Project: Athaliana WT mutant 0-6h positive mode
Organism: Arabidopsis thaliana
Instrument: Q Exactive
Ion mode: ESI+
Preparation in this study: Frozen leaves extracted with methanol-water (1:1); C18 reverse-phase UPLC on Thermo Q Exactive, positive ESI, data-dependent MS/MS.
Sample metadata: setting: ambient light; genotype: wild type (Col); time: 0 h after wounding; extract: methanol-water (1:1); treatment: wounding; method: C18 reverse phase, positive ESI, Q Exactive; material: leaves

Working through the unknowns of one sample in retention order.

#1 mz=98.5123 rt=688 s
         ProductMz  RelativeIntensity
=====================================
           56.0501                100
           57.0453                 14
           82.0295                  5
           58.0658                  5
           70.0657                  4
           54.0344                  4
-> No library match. No formula scored well.

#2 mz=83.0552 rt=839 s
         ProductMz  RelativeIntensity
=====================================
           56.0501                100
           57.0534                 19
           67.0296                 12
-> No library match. No formula scored well.

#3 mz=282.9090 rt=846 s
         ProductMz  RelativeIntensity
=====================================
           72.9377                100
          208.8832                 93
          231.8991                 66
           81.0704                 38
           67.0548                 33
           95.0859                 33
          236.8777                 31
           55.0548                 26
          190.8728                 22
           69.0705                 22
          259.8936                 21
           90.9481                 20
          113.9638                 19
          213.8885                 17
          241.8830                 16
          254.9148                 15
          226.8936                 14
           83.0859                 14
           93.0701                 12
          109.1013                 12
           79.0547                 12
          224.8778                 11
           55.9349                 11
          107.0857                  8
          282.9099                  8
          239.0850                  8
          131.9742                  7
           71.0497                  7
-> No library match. No formula scored well. Neutral losses: CO to 254.9148. Fragments with one fitting formula: 81.0704 C6H9+, 79.0547 C6H7+, 71.0497 C4H7O+, 69.0705 C5H9+, 67.0548 C5H7+, 55.0548 C4H7+.
